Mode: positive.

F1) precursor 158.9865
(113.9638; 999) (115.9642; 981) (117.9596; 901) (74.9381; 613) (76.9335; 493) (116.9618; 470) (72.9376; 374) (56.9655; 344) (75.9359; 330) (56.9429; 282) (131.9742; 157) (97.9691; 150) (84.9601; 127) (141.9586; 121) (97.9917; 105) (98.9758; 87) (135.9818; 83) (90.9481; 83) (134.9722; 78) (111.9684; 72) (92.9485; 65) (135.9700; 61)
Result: Likely inorganic or metal-containing ion. Retention time: 1.8 min.

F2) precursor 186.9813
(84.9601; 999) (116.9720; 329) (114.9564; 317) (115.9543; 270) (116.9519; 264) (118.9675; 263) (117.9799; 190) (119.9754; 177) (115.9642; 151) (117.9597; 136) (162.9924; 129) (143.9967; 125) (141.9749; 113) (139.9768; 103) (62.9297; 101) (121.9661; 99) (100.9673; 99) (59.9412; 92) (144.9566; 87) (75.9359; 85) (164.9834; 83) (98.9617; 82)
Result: Likely inorganic or metal-containing ion. Retention time: 1.9 min.

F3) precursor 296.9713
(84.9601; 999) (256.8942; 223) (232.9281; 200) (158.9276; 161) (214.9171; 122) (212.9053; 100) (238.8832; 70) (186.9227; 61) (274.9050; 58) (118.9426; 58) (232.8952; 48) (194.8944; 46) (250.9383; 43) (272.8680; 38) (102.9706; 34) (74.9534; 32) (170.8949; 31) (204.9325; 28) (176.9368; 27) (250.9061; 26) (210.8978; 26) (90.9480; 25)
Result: Likely inorganic or metal-containing ion. Retention time: 1.8 min.

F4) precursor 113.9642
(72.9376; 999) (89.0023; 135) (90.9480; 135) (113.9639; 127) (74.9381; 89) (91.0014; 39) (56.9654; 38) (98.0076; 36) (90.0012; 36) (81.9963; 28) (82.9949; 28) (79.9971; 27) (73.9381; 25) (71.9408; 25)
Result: Likely inorganic or metal-containing ion. Retention time: 1.8 min.

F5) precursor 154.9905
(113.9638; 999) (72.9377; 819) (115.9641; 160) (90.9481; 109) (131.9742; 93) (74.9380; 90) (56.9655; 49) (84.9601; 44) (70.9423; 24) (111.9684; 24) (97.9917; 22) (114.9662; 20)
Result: Likely inorganic or metal-containing ion. Retention time: 1.8 min.

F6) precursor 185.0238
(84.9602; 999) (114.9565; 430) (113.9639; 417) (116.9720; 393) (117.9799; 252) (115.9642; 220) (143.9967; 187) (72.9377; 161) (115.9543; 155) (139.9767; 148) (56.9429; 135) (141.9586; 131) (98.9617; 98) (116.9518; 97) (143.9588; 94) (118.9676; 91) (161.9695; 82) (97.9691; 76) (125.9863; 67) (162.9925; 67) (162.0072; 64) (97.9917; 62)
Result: Likely inorganic or metal-containing ion. Retention time: 1.9 min.

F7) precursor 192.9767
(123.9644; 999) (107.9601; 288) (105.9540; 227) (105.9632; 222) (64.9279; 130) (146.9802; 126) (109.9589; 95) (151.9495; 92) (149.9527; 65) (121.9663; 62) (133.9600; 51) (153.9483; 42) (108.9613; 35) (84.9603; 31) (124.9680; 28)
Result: Likely inorganic or metal-containing ion. Retention time: 2.0 min.

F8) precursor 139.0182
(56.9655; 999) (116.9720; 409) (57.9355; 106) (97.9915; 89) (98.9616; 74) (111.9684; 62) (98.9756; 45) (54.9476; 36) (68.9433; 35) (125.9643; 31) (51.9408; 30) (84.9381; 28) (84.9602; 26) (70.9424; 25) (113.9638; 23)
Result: Likely inorganic or metal-containing ion. Retention time: 1.9 min.

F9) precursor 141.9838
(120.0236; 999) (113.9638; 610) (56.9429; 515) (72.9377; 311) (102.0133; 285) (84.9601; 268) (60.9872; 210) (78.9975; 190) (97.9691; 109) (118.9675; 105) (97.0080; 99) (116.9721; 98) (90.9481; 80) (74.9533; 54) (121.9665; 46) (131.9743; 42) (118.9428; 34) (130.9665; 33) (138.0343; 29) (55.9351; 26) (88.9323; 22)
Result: Likely inorganic or metal-containing ion. Retention time: 2.0 min.

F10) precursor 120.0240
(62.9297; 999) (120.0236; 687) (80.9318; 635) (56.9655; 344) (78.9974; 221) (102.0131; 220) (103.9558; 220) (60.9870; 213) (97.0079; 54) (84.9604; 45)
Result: Likely inorganic or metal-containing ion. Retention time: 1.9 min.

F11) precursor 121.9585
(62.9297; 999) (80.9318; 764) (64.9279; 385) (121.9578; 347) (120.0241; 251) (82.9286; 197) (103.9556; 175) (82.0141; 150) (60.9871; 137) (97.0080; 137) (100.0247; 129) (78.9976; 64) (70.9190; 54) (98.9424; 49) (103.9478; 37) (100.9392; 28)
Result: Likely inorganic or metal-containing ion. Retention time: 1.9 min.

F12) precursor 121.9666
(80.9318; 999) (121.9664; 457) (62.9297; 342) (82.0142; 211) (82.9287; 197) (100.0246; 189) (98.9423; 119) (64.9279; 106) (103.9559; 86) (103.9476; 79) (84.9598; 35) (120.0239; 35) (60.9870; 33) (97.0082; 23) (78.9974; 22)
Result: Likely inorganic or metal-containing ion. Retention time: 1.8 min.

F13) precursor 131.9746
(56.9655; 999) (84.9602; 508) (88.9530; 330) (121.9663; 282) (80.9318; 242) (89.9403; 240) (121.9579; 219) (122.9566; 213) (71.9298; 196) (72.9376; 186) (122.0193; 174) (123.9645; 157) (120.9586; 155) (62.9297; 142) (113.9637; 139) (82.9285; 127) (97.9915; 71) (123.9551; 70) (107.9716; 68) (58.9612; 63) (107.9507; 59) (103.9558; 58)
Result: Likely inorganic or metal-containing ion. Retention time: 1.9 min.

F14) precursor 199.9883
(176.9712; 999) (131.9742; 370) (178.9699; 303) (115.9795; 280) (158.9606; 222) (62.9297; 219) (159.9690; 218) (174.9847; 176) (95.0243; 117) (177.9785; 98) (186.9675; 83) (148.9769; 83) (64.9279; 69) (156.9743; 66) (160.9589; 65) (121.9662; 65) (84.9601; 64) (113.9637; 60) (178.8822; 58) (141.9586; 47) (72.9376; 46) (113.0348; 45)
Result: Likely inorganic or metal-containing ion. Retention time: 2.0 min.

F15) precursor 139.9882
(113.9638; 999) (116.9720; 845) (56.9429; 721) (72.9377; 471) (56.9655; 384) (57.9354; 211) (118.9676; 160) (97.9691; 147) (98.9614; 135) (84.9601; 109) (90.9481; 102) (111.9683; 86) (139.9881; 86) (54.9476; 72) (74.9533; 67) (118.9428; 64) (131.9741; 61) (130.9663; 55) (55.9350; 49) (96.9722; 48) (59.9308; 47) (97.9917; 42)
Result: Likely inorganic or metal-containing ion. Retention time: 1.8 min.

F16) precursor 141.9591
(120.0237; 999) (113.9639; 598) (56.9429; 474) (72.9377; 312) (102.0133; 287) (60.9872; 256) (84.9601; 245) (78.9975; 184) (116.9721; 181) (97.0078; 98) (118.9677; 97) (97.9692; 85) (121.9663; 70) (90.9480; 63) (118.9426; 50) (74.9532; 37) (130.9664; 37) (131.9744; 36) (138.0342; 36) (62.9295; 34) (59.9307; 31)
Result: Likely inorganic or metal-containing ion. Retention time: 2.0 min.

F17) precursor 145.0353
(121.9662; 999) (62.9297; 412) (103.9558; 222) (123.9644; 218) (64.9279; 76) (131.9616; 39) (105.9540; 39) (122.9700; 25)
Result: Likely inorganic or metal-containing ion. Retention time: 2.0 min.

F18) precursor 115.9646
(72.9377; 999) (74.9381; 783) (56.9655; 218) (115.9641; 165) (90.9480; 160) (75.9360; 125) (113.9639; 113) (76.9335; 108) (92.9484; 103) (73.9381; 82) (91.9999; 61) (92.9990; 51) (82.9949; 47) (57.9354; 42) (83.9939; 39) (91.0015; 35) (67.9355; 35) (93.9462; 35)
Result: Likely inorganic or metal-containing ion. Retention time: 1.8 min.

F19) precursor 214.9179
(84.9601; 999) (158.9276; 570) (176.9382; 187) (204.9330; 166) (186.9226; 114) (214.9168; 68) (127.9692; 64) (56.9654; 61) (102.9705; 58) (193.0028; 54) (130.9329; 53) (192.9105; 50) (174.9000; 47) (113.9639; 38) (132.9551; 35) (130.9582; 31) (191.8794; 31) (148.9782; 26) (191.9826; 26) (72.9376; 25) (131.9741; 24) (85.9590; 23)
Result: Likely inorganic or metal-containing ion. Retention time: 1.8 min.

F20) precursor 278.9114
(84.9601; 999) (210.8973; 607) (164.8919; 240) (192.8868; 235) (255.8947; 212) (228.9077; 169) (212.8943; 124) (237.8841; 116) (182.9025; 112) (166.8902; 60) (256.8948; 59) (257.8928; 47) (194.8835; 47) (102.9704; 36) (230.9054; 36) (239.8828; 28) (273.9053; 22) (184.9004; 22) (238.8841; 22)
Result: Likely inorganic or metal-containing ion. Retention time: 1.9 min.

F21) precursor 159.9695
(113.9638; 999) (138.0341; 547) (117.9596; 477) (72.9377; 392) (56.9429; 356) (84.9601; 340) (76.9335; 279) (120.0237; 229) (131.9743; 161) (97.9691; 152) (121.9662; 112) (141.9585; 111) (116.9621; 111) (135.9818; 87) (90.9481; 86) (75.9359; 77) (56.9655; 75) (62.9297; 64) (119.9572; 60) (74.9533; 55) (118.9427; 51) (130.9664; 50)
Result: Likely inorganic or metal-containing ion. Retention time: 2.0 min.

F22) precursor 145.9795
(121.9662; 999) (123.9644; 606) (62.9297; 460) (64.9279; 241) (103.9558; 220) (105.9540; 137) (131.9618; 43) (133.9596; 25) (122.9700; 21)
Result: Likely inorganic or metal-containing ion. Retention time: 1.9 min.

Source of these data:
MS platform: Q Exactive Plus
Method: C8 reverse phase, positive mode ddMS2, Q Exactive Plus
Run type: standard
Study: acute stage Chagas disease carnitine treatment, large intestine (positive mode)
Tags: Chagas disease, Trypanosoma cruzi, carnitine, acute stage, benznidazole
